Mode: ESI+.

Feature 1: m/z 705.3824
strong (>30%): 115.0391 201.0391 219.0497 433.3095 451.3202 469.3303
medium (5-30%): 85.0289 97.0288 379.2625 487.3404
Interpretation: C38H57O12+; most likely C38H56O12 as [M+H]+. No structure assigned. Retention time: 393 s.
Peaks:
- 85.0289 C4H5O2+
- 97.0288 C5H5O2+
- 115.0391 C5H7O3+
- 219.0497 C8H11O7+
- 379.2625 C26H35O2+
- 433.3095 C30H41O2+
- 451.3202 C30H43O3+
- 469.3303 C30H45O4+
- 487.3404 C30H47O5+

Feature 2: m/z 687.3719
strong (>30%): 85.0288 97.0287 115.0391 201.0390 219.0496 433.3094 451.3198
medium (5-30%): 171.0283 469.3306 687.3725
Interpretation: Ion formula probably C38H55O11+. Retention time: 421 s.
Peaks:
- 85.0288 C4H5O2+
- 97.0287 C5H5O2+
- 115.0391 C5H7O3+
- 171.0283 C7H7O5+
- 219.0496 C8H11O7+
- 433.3094 C30H41O2+
- 451.3198 C30H43O3+
- 469.3306 C30H45O4+
- 687.3725 C38H55O11+ precursor

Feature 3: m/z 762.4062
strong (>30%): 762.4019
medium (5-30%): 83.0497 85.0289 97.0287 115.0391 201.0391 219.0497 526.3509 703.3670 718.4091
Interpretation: Small ions: 115.0391 C5H7O3+, 97.0287 C5H5O2+, 85.0289 C4H5O2+, 83.0497 C5H7O+. Formula: undetermined. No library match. Retention time: 392 s.

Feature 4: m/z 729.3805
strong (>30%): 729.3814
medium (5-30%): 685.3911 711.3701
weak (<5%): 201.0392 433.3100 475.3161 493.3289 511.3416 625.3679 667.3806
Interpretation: C38H58NaO12+; most likely C38H58O12 as [M+Na]+. No structure assigned. Retention time: 416 s.
Structure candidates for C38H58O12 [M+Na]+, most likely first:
- 0.18 CC1C2OC(C)(C)C(O)C2(O)OC2CC3(C)C4CCC5C(C)(C)C(OC6OCC(O)C(O)C6OC(=O)CC(=O)O)CCC56CC46CCC3(C)C21
- 0.82 something else
Peaks:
- 493.3289 C30H46NaO4+
- 667.3806 C37H56NaO9+ loss of CH2O3
- 685.3911 C37H58NaO10+ loss of CO2
- 711.3701 C38H56NaO11+ loss of H2O
- 729.3814 C38H58NaO12+ precursor

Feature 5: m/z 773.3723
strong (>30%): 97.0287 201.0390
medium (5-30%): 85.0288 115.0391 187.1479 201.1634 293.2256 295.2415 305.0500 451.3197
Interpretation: Ion formula probably C39H58NaO14+. Another ion of the same compound would help confirm this. Retention time: 405 s.
Peaks:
- 85.0288 C4H5O2+
- 97.0287 C5H5O2+
- 115.0391 C5H7O3+
- 201.1634 C15H21+
- 305.0500 C11H13O10+

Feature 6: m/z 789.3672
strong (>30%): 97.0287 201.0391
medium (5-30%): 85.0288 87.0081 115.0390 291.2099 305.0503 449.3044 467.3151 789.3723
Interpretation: Small ions: 115.0390 C5H7O3+, 97.0287 C5H5O2+, 87.0081 C3H3O3+, 85.0288 C4H5O2+. Formula: undetermined. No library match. Retention time: 426 s.

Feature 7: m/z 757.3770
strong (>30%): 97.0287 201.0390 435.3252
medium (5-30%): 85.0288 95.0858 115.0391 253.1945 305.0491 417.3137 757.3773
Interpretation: Small ions: 115.0391 C5H7O3+, 97.0287 C5H5O2+, 95.0858 C7H11+, 85.0288 C4H5O2+. Formula candidates: C41H57O13+ (97% of fragment height); C34H62O16P+ (100% of fragment height). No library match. Retention time: 399 s.

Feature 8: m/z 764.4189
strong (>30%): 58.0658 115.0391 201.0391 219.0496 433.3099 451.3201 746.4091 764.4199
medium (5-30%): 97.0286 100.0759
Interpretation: Precursor loses H2O to 746.4091. Small ions: 115.0391 C5H7O3+, 100.0759 C5H10NO+, 97.0286 C5H5O2+, 58.0658 C3H8N+. Formula: undetermined. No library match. Retention time: 421 s.

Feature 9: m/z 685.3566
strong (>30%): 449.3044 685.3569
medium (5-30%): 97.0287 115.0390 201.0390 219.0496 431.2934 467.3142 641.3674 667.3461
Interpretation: C36H54NaO11+; most likely C36H54O11 as [M+Na]+. No structure assigned. Likely class: Steroids and steroid derivatives. This scan alone may not settle the call. Retention time: 423 s.
Peaks:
- 97.0287 C5H5O2+
- 115.0390 C5H7O3+
- 219.0496 C8H11O7+
- 641.3674 C35H54NaO9+ loss of CO2
- 667.3461 C36H52NaO10+ loss of H2O
- 685.3569 C36H54NaO11+ precursor

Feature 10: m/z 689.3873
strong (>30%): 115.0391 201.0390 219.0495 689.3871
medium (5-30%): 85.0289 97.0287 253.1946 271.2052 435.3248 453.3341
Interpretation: Ion formula probably C38H57O11+. Retention time: 412 s.
Peaks:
- 85.0289 C4H5O2+
- 97.0287 C5H5O2+
- 115.0391 C5H7O3+
- 219.0495 C8H11O7+
- 253.1946 C19H25+
- 271.2052 C19H27O+
- 435.3248 C30H43O2+
- 689.3871 C38H57O11+ precursor

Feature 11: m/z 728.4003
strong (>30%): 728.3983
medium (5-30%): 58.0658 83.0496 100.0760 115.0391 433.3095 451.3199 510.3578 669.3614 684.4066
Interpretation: Ion formula probably C40H58NO11+. Another ion of the same compound would help confirm this. Retention time: 434 s.
Peaks:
- 58.0658 C3H8N+
- 83.0496 C5H7O+
- 100.0760 C5H10NO+
- 115.0391 C5H7O3+
- 433.3095 C30H41O2+
- 451.3199 C30H43O3+
- 510.3578 C32H48NO4+
- 669.3614 C38H53O10+ loss of C2H5NO
- 728.3983 C40H58NO11+ precursor

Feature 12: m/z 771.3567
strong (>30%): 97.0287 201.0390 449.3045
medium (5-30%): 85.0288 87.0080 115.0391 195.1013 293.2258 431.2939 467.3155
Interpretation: Small ions: 115.0391 C5H7O3+, 97.0287 C5H5O2+, 87.0080 C3H3O3+, 85.0288 C4H5O2+. Formula: undetermined. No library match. Retention time: 425 s.

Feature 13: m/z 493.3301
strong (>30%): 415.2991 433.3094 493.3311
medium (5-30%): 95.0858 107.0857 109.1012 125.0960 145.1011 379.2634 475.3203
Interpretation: Ion formula probably C32H45O4+. Retention time: 385 s.
Peaks:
- 95.0858 C7H11+
- 107.0857 C8H11+
- 109.1012 C8H13+
- 125.0960 C8H13O+
- 145.1011 C11H13+
- 379.2634 C26H35O2+
- 415.2991 C30H39O+ loss of C2H6O3
- 433.3094 C30H41O2+ loss of C2H4O2
- 475.3203 C32H43O3+ loss of H2O
- 493.3311 C32H45O4+ precursor

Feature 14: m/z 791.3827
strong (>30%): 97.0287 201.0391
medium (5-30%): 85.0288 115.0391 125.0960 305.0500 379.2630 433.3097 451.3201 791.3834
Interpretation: Ion formula probably C39H60NaO15+. Another ion of the same compound would help confirm this. Retention time: 388 s.
Peaks:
- 85.0288 C4H5O2+
- 97.0287 C5H5O2+
- 115.0391 C5H7O3+
- 125.0960 C8H13O+
- 305.0500 C11H13O10+
- 791.3834 C39H60NaO15+ precursor

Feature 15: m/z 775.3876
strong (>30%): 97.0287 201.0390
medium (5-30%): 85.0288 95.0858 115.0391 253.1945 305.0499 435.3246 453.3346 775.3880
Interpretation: Small ions: 115.0391 C5H7O3+, 97.0287 C5H5O2+, 95.0858 C7H11+, 85.0288 C4H5O2+. Formula: undetermined. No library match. Retention time: 398 s.

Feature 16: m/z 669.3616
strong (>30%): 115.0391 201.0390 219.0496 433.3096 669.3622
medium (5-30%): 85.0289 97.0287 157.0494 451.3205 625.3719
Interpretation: Ion formula probably C36H54NaO10+. Another ion of the same compound would help confirm this. Retention time: 421 s.
Peaks:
- 85.0289 C4H5O2+
- 97.0287 C5H5O2+
- 115.0391 C5H7O3+
- 157.0494 C7H9O4+
- 219.0496 C8H11O7+
- 625.3719 C35H54NaO8+ loss of CO2
- 669.3622 C36H54NaO10+ precursor

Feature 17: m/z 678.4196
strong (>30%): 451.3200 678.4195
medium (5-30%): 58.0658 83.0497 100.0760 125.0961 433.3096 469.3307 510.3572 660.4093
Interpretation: Ion formula probably C37H60NO10+. Retention time: 401 s.
Peaks:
- 58.0658 C3H8N+
- 83.0497 C5H7O+
- 100.0760 C5H10NO+
- 125.0961 C8H13O+
- 451.3200 C30H43O3+
- 469.3307 C30H45O4+
- 510.3572 C32H48NO4+
- 660.4093 C37H58NO9+ loss of H2O
- 678.4195 C37H60NO10+ precursor

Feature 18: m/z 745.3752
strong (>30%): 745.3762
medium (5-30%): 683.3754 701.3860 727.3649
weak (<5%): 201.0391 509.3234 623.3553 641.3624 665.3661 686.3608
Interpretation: Precursor loses H2O to 727.3649, CO2 to 701.3860. Formula candidates: C44H54FO9+ (100% of fragment height); C47H53O8+ (95% of fragment height). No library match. Retention time: 413 s.

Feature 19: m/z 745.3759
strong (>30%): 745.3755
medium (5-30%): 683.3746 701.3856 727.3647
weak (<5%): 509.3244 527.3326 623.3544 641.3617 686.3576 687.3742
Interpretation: Precursor loses H2O to 727.3647, CO2 to 701.3856. Formula candidates: C42H51F2N4O6+ (100% of fragment height); C47H53O8+ (95% of fragment height). If right, neutral C42H50F2N4O6, [M+H]+. If C42H51F2N4O6+: fragments: 727.3647 C42H49F2N4O5+, 701.3856 C41H51F2N4O4+, 687.3742 C40H49F2N4O4+, 686.3576 C40H49FN3O6+. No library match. Retention time: 434 s.

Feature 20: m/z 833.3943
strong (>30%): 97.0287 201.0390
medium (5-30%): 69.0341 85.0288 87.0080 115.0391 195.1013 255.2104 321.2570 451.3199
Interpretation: C43H61O16+; most likely C43H60O16 as [M+H]+. No structure assigned. Retention time: 432 s.
Peaks:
- 69.0341 C4H5O+
- 85.0288 C4H5O2+
- 87.0080 C3H3O3+
- 97.0287 C5H5O2+
- 115.0391 C5H7O3+
- 195.1013 C11H15O3+
- 255.2104 C19H27+
- 321.2570 C24H33+
- 451.3199 C30H43O3+

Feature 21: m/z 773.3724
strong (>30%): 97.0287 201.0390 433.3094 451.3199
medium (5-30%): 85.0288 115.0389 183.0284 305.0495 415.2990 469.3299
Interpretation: Ion formula probably C39H58NaO14+. Another ion of the same compound would help confirm this. Retention time: 429 s.
Peaks:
- 85.0288 C4H5O2+
- 97.0287 C5H5O2+
- 115.0389 C5H7O3+
- 183.0284 C8H7O5+

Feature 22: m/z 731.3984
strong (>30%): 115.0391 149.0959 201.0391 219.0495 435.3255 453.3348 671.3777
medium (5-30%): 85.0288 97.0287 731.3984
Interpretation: Ion formula probably C40H59O12+. Retention time: 430 s.
Peaks:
- 85.0288 C4H5O2+
- 97.0287 C5H5O2+
- 115.0391 C5H7O3+
- 149.0959 C10H13O+
- 219.0495 C8H11O7+
- 435.3255 C30H43O2+
- 453.3348 C30H45O3+
- 671.3777 C38H55O10+ loss of C2H4O2
- 731.3984 C40H59O12+ precursor

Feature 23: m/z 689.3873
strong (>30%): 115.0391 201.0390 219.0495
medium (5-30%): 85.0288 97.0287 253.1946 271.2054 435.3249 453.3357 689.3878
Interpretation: Ion formula probably C38H57O11+. Retention time: 435 s.
Peaks:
- 85.0288 C4H5O2+
- 97.0287 C5H5O2+
- 115.0391 C5H7O3+
- 219.0495 C8H11O7+
- 253.1946 C19H25+
- 271.2054 C19H27O+
- 435.3249 C30H43O2+
- 453.3357 C30H45O3+
- 689.3878 C38H57O11+ precursor

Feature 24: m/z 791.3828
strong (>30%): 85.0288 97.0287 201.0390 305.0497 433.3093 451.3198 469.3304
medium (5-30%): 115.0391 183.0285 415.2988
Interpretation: Small ions: 115.0391 C5H7O3+, 97.0287 C5H5O2+, 85.0288 C4H5O2+. Formula: undetermined. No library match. Retention time: 427 s.

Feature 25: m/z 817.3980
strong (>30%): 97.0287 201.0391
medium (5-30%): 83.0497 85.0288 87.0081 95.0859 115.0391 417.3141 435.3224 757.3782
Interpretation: C41H62NaO15+; most likely C41H62O15 as [M+Na]+. No structure assigned. This scan alone may not settle the call. Retention time: 410 s.
Peaks:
- 83.0497 C5H7O+
- 85.0288 C4H5O2+
- 87.0081 C3H3O3+
- 95.0859 C7H11+
- 97.0287 C5H5O2+
- 115.0391 C5H7O3+
- 435.3224 C28H44NaO2+
- 757.3782 C39H58NaO13+ loss of C2H4O2

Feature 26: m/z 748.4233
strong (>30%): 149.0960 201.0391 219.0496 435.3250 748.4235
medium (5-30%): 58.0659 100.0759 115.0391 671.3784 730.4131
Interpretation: Precursor loses H2O to 730.4131. Formula candidates: C47H58NO7+ (95% of fragment height); C38H63NNaO12+ (96% of fragment height); C40H62NO12+ (96% of fragment height). If right, neutral C47H57NO7, [M+H]+. If C47H58NO7+: peaks explained: 730.4131 C47H56NO6+, 435.3250 C30H43O2+, 219.0496 C8H11O7+, 149.0960 C10H13O+, 115.0391 C5H7O3+, 100.0759 C5H10NO+, 58.0659 C3H8N+. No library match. Retention time: 414 s.

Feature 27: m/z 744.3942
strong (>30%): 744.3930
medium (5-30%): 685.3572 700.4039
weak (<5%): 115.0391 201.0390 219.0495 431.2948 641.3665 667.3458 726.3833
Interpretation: Precursor loses CO2 to 700.4039. Formula candidates: C40H58NO12+ (100% of fragment height). If right, neutral C40H57NO12, [M+H]+. If C40H58NO12+: fragment formulas: 726.3833 C40H56NO11+, 700.4039 C39H58NO10+, 685.3572 C38H53O11+, 641.3665 C37H53O9+, 431.2948 C30H39O2+, 219.0495 C8H11O7+, 115.0391 C5H7O3+. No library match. Retention time: 423 s.

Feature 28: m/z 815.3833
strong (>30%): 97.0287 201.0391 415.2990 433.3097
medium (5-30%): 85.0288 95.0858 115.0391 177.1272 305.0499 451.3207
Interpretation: Ion formula probably C43H59O15+. Another ion of the same compound would help confirm this. Retention time: 411 s.
Peaks:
- 85.0288 C4H5O2+
- 95.0858 C7H11+
- 97.0287 C5H5O2+
- 115.0391 C5H7O3+
- 177.1272 C12H17O+
- 305.0499 C11H13O10+
- 415.2990 C30H39O+
- 433.3097 C30H41O2+
- 451.3207 C30H43O3+

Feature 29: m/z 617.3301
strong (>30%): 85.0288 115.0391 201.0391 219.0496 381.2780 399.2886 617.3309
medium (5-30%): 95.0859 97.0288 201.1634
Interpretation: Ion formula probably C34H49O10+. Retention time: 385 s.
Peaks:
- 85.0288 C4H5O2+
- 95.0859 C7H11+
- 97.0288 C5H5O2+
- 115.0391 C5H7O3+
- 201.1634 C15H21+
- 219.0496 C8H11O7+
- 381.2780 C26H37O2+
- 399.2886 C26H39O3+
- 617.3309 C34H49O10+ precursor

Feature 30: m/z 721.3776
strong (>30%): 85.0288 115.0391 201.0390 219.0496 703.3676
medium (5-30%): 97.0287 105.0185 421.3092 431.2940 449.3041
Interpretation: Ion formula probably C38H57O13+. Retention time: 403 s.
Peaks:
- 85.0288 C4H5O2+
- 97.0287 C5H5O2+
- 105.0185 C3H5O4+
- 115.0391 C5H7O3+
- 219.0496 C8H11O7+
- 421.3092 C29H41O2+
- 431.2940 C30H39O2+
- 449.3041 C30H41O3+
- 703.3676 C38H55O12+ loss of H2O

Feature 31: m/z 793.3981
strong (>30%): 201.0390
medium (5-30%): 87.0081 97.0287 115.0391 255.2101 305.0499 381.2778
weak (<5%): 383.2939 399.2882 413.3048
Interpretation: Ion formula probably C41H61O15+. Another ion of the same compound would help confirm this. Retention time: 404 s.
Peaks:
- 87.0081 C3H3O3+
- 97.0287 C5H5O2+
- 115.0391 C5H7O3+
- 255.2101 C19H27+
- 305.0499 C11H13O10+
- 381.2778 C26H37O2+
- 399.2882 C26H39O3+
- 413.3048 C27H41O3+

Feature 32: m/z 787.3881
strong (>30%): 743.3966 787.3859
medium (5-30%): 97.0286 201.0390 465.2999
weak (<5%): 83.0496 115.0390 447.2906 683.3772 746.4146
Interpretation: Ion formula probably C40H60NaO14+. Retention time: 431 s.
Peaks:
- 83.0496 C5H7O+
- 97.0286 C5H5O2+
- 115.0390 C5H7O3+
- 447.2906 C30H39O3+
- 743.3966 C39H60NaO12+ loss of CO2
- 787.3859 C40H60NaO14+ precursor

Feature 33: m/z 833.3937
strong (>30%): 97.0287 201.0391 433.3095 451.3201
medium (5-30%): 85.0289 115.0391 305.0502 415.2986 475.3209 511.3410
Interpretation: C43H61O16+; most likely C43H60O16 as [M+H]+. No structure assigned. Retention time: 410 s.
Peaks:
- 85.0289 C4H5O2+
- 97.0287 C5H5O2+
- 115.0391 C5H7O3+
- 305.0502 C11H13O10+
- 415.2986 C30H39O+
- 433.3095 C30H41O2+
- 451.3201 C30H43O3+
- 475.3209 C32H43O3+
- 511.3410 C32H47O5+

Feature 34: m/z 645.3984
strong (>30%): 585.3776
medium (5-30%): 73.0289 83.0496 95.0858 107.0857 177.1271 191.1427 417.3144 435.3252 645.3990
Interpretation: Precursor loses C2H4O2 to 585.3776. Formula candidates: C37H57O9+ (100% of fragment height). If right, neutral C37H56O9, [M+H]+. If C37H57O9+: peaks explained: 585.3776 C35H53O7+, 435.3252 C30H43O2+, 417.3144 C30H41O+, 191.1427 C13H19O+, 177.1271 C12H17O+, 107.0857 C8H11+, 95.0858 C7H11+, 83.0496 C5H7O+, 73.0289 C3H5O2+. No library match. Retention time: 427 s.

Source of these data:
Organism or sample type: Actaea racemosa
Mass spectrometer: Orbitrap Fusion
Sample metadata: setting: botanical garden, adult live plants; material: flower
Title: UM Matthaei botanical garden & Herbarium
